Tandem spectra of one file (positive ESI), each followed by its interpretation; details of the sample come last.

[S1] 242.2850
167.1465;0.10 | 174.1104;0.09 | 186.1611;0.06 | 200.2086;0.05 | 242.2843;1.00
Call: Best ion formula, uncertain: C16H36N+. It comes off at 8.6 min.

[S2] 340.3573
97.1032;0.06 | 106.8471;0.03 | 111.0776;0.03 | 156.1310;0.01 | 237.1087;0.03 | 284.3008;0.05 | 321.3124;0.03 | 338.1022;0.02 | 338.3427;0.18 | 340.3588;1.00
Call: Best ion formula, uncertain: C22H46NO+. It comes off at 8.7 min.

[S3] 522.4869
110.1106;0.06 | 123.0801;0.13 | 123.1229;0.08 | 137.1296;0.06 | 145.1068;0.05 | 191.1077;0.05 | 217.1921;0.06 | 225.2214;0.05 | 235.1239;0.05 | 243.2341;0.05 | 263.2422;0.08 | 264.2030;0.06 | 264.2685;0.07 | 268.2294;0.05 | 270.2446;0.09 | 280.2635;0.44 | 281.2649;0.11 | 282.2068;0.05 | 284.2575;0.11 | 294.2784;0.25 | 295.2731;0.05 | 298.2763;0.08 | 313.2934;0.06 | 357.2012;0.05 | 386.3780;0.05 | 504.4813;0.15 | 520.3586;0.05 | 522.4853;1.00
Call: A weak lead: Cer 33:2;O2, C33H63NO3, [M+H]+. It comes off at 8.6 min.

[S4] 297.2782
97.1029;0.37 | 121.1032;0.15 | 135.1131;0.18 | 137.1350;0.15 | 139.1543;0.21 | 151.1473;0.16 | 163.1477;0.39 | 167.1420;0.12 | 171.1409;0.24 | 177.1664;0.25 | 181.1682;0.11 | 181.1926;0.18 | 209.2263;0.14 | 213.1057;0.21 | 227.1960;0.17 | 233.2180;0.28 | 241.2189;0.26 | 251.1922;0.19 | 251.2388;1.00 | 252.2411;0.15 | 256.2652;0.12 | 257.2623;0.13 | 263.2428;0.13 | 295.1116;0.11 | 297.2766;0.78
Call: Ion formula C19H37O2+; adduct and structure open. Much of the strong signal is not assigned to this ion. It comes off at 8.6 min.

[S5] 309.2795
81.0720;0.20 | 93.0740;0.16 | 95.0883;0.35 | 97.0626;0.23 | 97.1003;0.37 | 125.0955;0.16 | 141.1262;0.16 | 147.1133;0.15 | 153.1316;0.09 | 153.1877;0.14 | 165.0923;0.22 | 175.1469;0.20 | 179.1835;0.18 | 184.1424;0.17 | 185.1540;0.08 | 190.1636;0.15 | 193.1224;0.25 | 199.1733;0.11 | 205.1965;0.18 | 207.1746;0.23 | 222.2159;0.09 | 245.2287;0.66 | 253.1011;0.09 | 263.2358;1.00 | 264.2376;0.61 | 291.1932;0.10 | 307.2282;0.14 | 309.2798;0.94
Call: Probably FA 18:2 ethyl ester, C20H36O2, as [M+H]+. It comes off at 8.5 min.

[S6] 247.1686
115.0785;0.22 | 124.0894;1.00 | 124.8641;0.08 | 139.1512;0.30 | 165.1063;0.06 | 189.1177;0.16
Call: Best ion formula, uncertain: C16H23O2+. It comes off at 8.6 min.

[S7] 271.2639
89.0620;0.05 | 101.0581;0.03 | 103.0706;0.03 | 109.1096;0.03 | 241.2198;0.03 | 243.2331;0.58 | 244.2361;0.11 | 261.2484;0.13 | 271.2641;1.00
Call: Tentatively Ethyl pentadecanoate, CCCCCCCCCCCCCCC(=O)OCC or a related isomer (C17H34O2, [M+H]+). Likely class: Fatty Acyls. A better scan would help confirm this. It comes off at 8.5 min.
Peak formulas, by exact mass: 243.2331 = C15H31O2+ loss of C2H4; 271.2641 = C17H35O2+ precursor
Possible structures for C17H34O2 [M+H]+ (probability): Ethyl pentadecanoate, CCCCCCCCCCCCCCC(=O)OCC 0.59; something else 0.41

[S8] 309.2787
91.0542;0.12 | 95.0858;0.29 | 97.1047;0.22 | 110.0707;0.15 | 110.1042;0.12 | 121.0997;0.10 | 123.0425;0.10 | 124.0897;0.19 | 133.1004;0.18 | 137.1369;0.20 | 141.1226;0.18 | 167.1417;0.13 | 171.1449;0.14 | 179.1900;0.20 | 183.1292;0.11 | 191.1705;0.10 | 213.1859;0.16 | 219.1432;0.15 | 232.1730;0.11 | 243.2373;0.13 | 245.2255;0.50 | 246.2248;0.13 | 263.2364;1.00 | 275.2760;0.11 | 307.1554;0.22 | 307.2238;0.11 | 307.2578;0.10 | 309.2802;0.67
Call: Probably FA 18:2 ethyl ester, C20H36O2, as [M+H]+. It comes off at 8.6 min.

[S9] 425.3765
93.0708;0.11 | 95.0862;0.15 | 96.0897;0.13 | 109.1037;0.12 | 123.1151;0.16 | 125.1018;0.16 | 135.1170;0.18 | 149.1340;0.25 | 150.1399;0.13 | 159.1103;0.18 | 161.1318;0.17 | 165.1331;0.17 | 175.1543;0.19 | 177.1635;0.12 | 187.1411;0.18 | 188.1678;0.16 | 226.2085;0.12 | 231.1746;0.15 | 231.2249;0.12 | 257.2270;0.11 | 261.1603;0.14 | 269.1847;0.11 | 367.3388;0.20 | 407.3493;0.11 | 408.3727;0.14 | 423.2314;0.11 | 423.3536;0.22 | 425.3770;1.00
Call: Best ion formula, uncertain: C30H49O+. It comes off at 8.7 min.

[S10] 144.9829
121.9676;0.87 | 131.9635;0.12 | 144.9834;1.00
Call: Best ion formula, uncertain: C5H2N2NaS+. A better scan would help confirm this. It comes off at 8.6 min.

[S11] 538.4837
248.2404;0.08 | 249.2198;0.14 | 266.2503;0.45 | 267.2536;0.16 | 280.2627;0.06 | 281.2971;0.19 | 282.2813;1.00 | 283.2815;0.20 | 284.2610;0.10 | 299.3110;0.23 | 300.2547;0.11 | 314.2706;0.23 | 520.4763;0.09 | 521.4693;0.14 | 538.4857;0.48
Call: Best ion formula, uncertain: C33H64NO4+. A better scan would help confirm this. It comes off at 8.4 min.

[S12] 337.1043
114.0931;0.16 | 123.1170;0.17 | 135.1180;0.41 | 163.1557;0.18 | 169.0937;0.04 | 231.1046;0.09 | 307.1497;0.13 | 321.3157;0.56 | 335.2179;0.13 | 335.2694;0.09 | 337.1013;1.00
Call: Best ion formula, uncertain: C18H18NaO5+. A better scan would help confirm this. It comes off at 8.6 min.

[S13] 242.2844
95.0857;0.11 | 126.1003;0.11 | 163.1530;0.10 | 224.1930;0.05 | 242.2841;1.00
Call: Best ion formula, uncertain: C16H36N+. It comes off at 8.5 min.

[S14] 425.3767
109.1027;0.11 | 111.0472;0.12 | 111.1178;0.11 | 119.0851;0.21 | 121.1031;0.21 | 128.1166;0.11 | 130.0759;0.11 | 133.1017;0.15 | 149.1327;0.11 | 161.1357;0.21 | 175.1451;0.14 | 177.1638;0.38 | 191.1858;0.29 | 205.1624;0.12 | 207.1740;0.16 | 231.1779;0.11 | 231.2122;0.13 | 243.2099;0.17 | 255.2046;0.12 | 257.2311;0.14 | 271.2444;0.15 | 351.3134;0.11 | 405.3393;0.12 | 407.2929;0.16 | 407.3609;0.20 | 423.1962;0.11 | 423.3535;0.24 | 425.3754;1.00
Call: Ion formula C30H49O+; adduct and structure open. It comes off at 8.5 min.

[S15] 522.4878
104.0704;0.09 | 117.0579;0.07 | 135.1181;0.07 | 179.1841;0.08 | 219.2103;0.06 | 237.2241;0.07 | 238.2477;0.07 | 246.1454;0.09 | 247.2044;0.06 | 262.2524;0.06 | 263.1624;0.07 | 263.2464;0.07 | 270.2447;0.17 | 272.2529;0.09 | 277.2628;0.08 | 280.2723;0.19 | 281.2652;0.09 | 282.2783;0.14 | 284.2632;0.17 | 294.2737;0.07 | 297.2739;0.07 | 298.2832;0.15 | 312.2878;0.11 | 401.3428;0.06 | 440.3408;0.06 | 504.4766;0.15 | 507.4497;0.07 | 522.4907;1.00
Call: Best ion formula, uncertain: C33H64NO3+. A better scan would help confirm this. It comes off at 8.7 min.

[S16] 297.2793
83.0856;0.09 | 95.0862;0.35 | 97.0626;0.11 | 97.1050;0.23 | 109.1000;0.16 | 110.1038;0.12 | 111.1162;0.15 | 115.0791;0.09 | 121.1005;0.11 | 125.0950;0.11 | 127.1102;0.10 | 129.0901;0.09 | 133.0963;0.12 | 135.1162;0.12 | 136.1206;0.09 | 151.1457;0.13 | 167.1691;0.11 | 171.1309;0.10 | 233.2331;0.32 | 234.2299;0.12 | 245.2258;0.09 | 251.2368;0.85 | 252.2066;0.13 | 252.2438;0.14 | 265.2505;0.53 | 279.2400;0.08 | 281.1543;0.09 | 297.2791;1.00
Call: Best ion formula, uncertain: C19H37O2+. It comes off at 8.6 min.
Peak formulas, by exact mass: 83.0856 = C6H11+; 95.0862 = C7H11+; 109.1000 = C8H13+ loss of C11H24O2; 111.1162 = C8H15+ loss of C11H22O2; 121.1005 = C9H13+ loss of C10H24O2; 125.0950 = C8H13O+ loss of C11H24O; 127.1102 = C8H15O+ loss of C11H22O; 129.0901 = C7H13O2+ loss of C12H24; 135.1162 = C10H15+ loss of C9H22O2; 245.2258 = C18H29+ loss of CH8O2; 251.2368 = C17H31O+ loss of C2H6O; 265.2505 = C18H33O+ loss of CH4O; 297.2791 = C19H37O2+ precursor

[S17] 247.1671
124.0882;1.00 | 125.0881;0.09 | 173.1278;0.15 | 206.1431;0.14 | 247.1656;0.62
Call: Best ion formula, uncertain: C12H19N6+. A better scan would help confirm this. It comes off at 8.6 min.

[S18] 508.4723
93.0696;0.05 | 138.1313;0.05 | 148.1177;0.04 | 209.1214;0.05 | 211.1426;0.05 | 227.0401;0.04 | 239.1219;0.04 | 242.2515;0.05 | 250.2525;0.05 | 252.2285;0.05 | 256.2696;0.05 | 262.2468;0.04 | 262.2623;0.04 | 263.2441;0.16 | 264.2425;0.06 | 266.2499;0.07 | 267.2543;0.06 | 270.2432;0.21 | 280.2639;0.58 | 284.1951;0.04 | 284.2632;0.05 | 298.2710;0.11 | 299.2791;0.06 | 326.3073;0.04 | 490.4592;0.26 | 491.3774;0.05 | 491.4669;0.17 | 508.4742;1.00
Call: Probably Cer 32:2;O2, C32H61NO3, as [M+H]+. It comes off at 8.5 min.
Peak formulas, by exact mass: 93.0696 = C7H9+; 250.2525 = C17H32N+; 270.2432 = C16H32NO2+; 280.2639 = C18H34NO+; 326.3073 = C20H40NO2+ loss of C12H22O; 490.4592 = C32H60NO2+ loss of H2O; 508.4742 = C32H62NO3+ precursor

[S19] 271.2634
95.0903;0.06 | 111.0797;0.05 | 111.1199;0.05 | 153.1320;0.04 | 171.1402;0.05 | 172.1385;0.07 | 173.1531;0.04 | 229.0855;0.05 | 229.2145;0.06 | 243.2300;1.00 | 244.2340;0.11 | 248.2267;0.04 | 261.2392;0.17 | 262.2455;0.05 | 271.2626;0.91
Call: Ion C17H35O2+, likely [M+H]+ of C17H34O2; structure open. Likely class: Fatty Acyls. It comes off at 8.5 min.
Peak formulas, by exact mass: 111.0797 = C7H11O+ loss of C10H24O; 173.1531 = C10H21O2+ loss of C7H14; 229.2145 = C14H29O2+ loss of C3H6; 243.2300 = C15H31O2+ loss of C2H4; 271.2626 = C17H35O2+ precursor
Possible structures for C17H34O2 [M+H]+ (probability): Ethyl pentadecanoate, CCCCCCCCCCCCCCC(=O)OCC 0.30; something else 0.70

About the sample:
Species: Homo sapiens
Mass spectrometer: maXis
Preparation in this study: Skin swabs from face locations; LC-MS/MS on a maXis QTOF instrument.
This injection: material: facial skin swab; time: day 14, 0 hours after use; treatment: Colgate facial cleanser
Title: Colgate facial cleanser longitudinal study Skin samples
